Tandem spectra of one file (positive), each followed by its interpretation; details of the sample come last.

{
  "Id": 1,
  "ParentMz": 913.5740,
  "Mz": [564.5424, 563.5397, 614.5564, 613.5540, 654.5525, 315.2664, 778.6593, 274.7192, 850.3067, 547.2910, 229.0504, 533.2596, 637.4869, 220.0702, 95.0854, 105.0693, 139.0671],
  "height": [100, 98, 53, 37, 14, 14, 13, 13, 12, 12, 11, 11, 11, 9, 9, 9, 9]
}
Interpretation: Low-mass fragments fit 105.0693 C8H9+, 95.0854 C7H11+. Formula: undetermined. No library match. Retention time: 13.4 min. Collision energy 35.

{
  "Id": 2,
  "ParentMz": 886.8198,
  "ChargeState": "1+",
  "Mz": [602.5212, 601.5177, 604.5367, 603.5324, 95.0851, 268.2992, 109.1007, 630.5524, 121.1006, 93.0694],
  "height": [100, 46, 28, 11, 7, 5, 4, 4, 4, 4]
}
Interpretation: Tentative composition C57H108NO5+. Retention time: 13.5 min. Collision energy 35.

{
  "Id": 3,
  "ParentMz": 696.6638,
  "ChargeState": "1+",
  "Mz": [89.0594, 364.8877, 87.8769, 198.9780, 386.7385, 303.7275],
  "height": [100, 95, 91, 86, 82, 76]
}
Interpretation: Tentative composition C47H86NO2+. Much of the strong signal is not assigned to this ion. Retention time: 13.6 min. Collision energy 35.

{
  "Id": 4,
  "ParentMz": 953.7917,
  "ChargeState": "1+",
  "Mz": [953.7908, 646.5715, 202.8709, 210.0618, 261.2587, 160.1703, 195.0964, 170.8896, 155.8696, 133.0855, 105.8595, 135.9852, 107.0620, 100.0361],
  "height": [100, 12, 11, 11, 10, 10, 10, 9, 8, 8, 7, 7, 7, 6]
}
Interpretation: Tentative composition C59H110KO6+. Another ion of the same compound would help confirm this. Retention time: 13.8 min. Collision energy 35.

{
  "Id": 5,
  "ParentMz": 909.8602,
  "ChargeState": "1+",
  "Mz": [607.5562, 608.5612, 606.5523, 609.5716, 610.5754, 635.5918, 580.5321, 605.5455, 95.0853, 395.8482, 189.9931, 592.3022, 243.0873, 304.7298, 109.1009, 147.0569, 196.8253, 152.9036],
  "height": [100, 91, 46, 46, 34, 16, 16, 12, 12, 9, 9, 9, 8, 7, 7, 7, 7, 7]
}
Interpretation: Low-mass fragments fit 109.1009 C8H13+, 95.0853 C7H11+. Formula: undetermined. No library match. Retention time: 13.9 min. Collision energy 35.

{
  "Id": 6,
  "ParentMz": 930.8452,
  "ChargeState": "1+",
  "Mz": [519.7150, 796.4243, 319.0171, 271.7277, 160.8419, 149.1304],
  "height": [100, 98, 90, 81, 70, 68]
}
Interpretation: Tentative composition C59H112NO6+. Much of the strong signal is not assigned to this ion. Retention time: 14.0 min. Collision energy 35.

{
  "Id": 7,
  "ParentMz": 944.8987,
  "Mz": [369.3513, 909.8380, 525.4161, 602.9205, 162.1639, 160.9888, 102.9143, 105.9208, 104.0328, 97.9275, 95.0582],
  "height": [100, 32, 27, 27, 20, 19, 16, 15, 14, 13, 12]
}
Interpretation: Tentative composition C61H118NO5+. Retention time: 14.1 min. Collision energy 35.

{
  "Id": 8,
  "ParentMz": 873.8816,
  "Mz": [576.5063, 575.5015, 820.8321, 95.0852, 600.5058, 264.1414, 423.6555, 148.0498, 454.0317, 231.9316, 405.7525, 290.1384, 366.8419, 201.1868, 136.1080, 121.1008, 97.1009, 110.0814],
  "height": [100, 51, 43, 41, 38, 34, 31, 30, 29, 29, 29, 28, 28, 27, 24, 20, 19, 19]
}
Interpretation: Low-mass fragments fit 121.1008 C9H13+, 97.1009 C7H13+, 95.0852 C7H11+. Formula: undetermined. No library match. Retention time: 14.3 min. Collision energy 35.

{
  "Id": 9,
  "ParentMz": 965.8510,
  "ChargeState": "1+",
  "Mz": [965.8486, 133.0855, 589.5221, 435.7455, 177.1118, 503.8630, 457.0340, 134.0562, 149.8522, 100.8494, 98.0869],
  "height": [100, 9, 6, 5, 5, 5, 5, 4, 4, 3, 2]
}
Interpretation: Tentative composition C61H114NaO6+. Another ion of the same compound would help confirm this. Retention time: 14.3 min. Collision energy 35.

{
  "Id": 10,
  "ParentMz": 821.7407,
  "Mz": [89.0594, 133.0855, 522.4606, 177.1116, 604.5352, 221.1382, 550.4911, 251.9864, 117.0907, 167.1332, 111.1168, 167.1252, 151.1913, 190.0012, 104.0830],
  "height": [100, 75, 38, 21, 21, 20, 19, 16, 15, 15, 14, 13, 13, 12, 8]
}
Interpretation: Tentative composition C51H98NO6+. The spectrum may be mixed. Retention time: 14.4 min. Collision energy 35.

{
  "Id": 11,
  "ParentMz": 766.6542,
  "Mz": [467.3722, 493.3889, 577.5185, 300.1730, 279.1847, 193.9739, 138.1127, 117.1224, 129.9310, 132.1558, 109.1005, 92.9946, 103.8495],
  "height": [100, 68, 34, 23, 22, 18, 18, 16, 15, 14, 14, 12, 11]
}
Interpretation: Tentative composition C46H88NO7+. Retention time: 14.4 min. Collision energy 35.
Peak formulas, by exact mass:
  109.1005: C8H13+
  467.3722: C28H51O5+
  493.3889: C30H53O5+
  577.5185: C37H69O4+

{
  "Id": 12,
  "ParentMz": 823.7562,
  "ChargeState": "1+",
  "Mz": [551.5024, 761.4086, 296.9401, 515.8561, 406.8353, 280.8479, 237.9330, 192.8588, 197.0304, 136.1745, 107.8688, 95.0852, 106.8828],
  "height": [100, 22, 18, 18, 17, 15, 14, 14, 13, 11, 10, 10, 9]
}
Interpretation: Composition C51H100NO6+; not identified further. The selected precursor is its M+1 isotope peak. Retention time: 14.5 min. Collision energy 35.

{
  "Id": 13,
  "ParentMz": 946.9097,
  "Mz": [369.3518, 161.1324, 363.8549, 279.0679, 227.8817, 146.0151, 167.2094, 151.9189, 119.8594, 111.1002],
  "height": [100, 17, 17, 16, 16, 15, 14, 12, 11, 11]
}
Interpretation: Tentative composition C61H118NO5+. The spectrum may be mixed. Retention time: 14.5 min. Collision energy 35.

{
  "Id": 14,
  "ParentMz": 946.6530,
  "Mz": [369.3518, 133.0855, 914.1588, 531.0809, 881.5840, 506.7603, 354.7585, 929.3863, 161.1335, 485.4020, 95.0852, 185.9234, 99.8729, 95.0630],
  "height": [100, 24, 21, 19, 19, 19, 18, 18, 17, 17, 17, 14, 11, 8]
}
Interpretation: Low-mass fragments fit 133.0855 C6H13O3+, 95.0852 C7H11+. Often a marker: 133.0855 (polyethylene glycol unit); isomers are possible. Formula: undetermined. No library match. Retention time: 14.5 min. Collision energy 35.

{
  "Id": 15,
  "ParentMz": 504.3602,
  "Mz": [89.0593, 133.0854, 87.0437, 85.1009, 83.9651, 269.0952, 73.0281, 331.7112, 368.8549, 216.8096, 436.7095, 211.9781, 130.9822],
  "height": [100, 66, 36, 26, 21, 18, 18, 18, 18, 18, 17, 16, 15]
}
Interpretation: Low-mass fragments fit 133.0854 C6H13O3+, 89.0593 C4H9O2+, 87.0437 C4H7O2+, 85.1009 C6H13+, 73.0281 C3H5O2+. Often a marker: 133.0854 (polyethylene glycol unit), 89.0593 (polyethylene glycol unit); isomers are possible. Formula: undetermined. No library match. Retention time: 14.7 min. Collision energy 35.

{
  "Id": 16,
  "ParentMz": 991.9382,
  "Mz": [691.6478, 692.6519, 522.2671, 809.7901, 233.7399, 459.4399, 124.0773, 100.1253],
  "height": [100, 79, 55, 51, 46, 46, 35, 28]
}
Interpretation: Tentative composition C62H123N2O6+. Another ion of the same compound would help confirm this. Retention time: 14.7 min. Collision energy 35.
Peak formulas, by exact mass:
  459.4399: C28H59O4+
  692.6519: C44H86NO4+
  809.7901: C52H105O5+

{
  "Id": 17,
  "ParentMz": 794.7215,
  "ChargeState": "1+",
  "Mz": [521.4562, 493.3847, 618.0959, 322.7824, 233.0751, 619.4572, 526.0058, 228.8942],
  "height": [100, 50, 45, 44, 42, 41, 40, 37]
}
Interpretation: Ion C49H96NO6+, likely [M+NH4]+ of C49H92O6; structure open. Much of the strong signal is not assigned to this ion. Retention time: 14.8 min. Collision energy 35.

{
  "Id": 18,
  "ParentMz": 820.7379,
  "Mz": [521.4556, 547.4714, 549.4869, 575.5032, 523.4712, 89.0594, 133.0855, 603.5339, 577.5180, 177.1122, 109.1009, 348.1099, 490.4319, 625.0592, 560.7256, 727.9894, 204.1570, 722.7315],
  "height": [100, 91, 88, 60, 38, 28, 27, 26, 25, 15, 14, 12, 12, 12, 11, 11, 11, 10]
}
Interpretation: Tentative composition C51H98NO6+. The spectrum may be mixed. Retention time: 14.9 min. Collision energy 35.
Peak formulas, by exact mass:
  109.1009: C8H13+
  521.4556: C33H61O4+
  523.4712: C33H63O4+
  547.4714: C35H63O4+
  549.4869: C35H65O4+
  575.5032: C37H67O4+
  577.5180: C37H69O4+
  603.5339: C39H71O4+

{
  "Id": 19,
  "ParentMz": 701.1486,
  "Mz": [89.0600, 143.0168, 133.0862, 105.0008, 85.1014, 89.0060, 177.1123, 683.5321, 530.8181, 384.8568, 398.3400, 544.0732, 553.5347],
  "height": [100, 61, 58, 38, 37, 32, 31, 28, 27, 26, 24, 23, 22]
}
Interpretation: Low-mass fragments fit 89.0600 C4H9O2+, 85.1014 C6H13+. Often a marker: 89.0600 (polyethylene glycol unit); isomers are possible. Formula: undetermined. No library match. Retention time: 14.9 min. Collision energy 35.

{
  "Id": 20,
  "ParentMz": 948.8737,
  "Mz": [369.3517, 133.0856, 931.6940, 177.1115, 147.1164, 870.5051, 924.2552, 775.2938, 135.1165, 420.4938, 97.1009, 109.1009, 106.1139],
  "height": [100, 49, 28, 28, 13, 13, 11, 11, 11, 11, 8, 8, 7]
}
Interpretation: Low-mass fragments fit 147.1164 C11H15+, 135.1165 C10H15+, 133.0856 C6H13O3+, 109.1009 C8H13+, 97.1009 C7H13+. Often a marker: 133.0856 (polyethylene glycol unit); isomers are possible. Formula: undetermined. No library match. The spectrum may be mixed. Retention time: 14.9 min. Collision energy 35.

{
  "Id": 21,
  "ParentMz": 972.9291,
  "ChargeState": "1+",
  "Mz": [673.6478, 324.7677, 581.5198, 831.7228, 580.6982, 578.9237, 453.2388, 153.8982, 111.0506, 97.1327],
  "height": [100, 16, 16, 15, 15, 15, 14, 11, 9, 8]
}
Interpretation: Tentative composition C63H122NO5+. Retention time: 15.0 min. Collision energy 35.

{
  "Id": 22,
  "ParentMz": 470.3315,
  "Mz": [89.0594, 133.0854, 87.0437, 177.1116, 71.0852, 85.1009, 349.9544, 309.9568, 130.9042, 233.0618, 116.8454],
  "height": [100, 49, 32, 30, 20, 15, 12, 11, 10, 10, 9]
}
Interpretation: Tentative composition C22H48NO9+. The spectrum may be mixed. Retention time: 15.0 min. Collision energy 35.
Chance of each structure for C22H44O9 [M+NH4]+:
  CCCCCCOCCOCCOCCOCCOCCOCCOCCOC(C)=O 13%
  CCCCCCOCCOCCOCCOCCOCCOCCOCCC(=O)OC 7%
  something else 80%
Peak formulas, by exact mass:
  71.0852: C5H11+
  85.1009: C6H13+
  87.0437: C4H7O2+
  89.0594: C4H9O2+
  133.0854: C6H13O3+
  177.1116: C8H17O4+

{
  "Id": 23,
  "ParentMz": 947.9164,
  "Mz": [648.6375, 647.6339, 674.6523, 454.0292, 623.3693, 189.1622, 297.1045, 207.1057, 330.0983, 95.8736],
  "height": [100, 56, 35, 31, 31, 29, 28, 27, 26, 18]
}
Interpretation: Tentative composition C61H120NO5+. Retention time: 15.0 min. Collision energy 35.

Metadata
Mass spectrometer: Obitrap ID-X Tribrid
Study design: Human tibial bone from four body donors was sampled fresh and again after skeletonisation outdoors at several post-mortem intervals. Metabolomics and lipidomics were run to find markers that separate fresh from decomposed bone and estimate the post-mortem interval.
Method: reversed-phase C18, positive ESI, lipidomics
Run type: pooled QC
Sample: material: Bone
Title: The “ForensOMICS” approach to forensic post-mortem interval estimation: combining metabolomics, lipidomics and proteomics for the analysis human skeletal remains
